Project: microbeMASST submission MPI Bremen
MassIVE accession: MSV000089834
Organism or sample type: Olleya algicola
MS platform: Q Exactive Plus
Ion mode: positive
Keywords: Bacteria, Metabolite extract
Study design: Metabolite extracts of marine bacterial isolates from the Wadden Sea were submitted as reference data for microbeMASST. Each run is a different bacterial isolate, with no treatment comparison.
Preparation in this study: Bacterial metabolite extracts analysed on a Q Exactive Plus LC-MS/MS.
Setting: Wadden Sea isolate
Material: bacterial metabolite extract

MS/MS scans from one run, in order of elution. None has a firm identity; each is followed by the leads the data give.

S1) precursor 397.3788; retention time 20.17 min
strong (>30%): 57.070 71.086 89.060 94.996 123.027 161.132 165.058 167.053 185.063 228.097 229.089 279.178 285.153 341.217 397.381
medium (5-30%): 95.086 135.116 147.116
Ion formula probably C29H49+. A better scan would help confirm this. Much of the strong signal is not assigned to this ion.

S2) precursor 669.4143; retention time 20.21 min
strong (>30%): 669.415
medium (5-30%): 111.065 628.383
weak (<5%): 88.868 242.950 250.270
Ion formula C34H62NaO11+; adduct and structure open. Another ion of the same compound would help confirm this.

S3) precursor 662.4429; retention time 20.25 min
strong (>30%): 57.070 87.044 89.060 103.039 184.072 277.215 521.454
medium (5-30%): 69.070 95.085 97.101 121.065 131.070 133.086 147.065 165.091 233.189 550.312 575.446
Low-mass fragments fit 133.086 C6H13O3+, 131.070 C6H11O3+, 121.065 C8H9O+, 103.039 C4H7O3+, 97.101 C7H13+, 95.085 C7H11+, 89.060 C4H9O2+, 87.044 C4H7O2+, 69.070 C5H9+, 57.070 C4H9+. Commonly read as 133.086 (polyethylene glycol unit), 89.060 (polyethylene glycol unit), though other structures fit.

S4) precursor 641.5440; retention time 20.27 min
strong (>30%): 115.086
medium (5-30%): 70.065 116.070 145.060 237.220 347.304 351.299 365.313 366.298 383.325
Likely formula C37H72N2O6 ([M+H]+, ion C37H73N2O6+). Likely class: Carboxylic acids and derivatives. Confidence 0.90.
Assigned peaks: 383.325 C22H43N2O3+; 366.298 C22H40NO3+; 351.299 C21H39N2O2+; 347.304 C22H39N2O+; 237.220 C16H29O+; 145.060 C5H9N2O3+; 116.070 C5H10NO2+; 115.086 C5H11N2O+; 70.065 C4H8N+
Candidates for C37H72N2O6 [M+H]+, with the chance of each: CC(C)CCCCCCCCCCCC(CC(=O)NC(CCCN)C(=O)O)OC(=O)CC(O)CCCCCCCCCC(C)C (in silico), p=12%; CC(C)CCCCCCCCCCCC(O)CC(=O)NC(CCCN)C(=O)OC(CCCCCCCCCC(C)C)CC(=O)O (in silico), p=4%; other, p=84%

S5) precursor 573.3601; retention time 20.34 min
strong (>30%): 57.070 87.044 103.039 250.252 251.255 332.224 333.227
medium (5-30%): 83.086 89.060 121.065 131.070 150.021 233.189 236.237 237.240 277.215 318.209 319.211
Ion formula probably C30H53O10+. Another ion of the same compound would help confirm this. Confidence 0.77.
Assigned peaks: 333.227 C17H33O6+; 319.211 C16H31O6+; 277.215 C18H29O2+; 233.189 C16H25O+; 131.070 C6H11O3+; 121.065 C8H9O+; 103.039 C4H7O3+; 89.060 C4H9O2+; 87.044 C4H7O2+; 83.086 C6H11+; 57.070 C4H9+

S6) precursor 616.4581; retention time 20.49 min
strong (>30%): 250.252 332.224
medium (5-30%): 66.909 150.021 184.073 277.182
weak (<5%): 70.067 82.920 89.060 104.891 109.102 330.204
Ion formula probably C34H66NO6S+. Confidence 0.61.
Assigned peaks: 332.224 C17H34NO3S+; 330.204 C20H28NO3+; 277.182 C14H29O3S+; 250.252 C17H32N+; 150.021 C4H8NO3S+; 109.102 C8H13+

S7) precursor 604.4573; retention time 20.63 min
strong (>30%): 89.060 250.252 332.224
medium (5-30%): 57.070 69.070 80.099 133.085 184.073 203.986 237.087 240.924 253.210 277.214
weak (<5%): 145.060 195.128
Likely formula C33H65NO6S ([M+H]+, ion C33H66NO6S+). Likely class: Fatty Acyls. Confidence 0.86.
Assigned peaks: 332.224 C17H34NO3S+; 277.214 C18H29O2+; 250.252 C17H32N+; 69.070 C5H9+; 57.070 C4H9+
Candidates for C33H65NO6S [M+H]+, with the chance of each: CC(C)CCCCCCCCCC=CC(O)C(CS(=O)(=O)O)NC(=O)C(O)CCCCCCCCCCCC(C)C (in silico), p=20%; CCCCCCCCCCCCC=CC(O)C(CS(=O)(=O)O)NC(=O)C(O)CCCCCCCCCCCCCC, p=3%; other, p=77%

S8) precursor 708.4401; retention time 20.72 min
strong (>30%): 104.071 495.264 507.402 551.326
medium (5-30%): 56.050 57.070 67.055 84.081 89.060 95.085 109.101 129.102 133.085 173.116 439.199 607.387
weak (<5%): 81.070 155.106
Low-mass fragments fit 109.101 C8H13+, 104.071 C4H10NO2+, 95.085 C7H11+, 89.060 C4H9O2+, 84.081 C5H10N+, 67.055 C5H7+, 57.070 C4H9+, 56.050 C3H6N+. Commonly read as 89.060 (polyethylene glycol unit), though other structures fit.
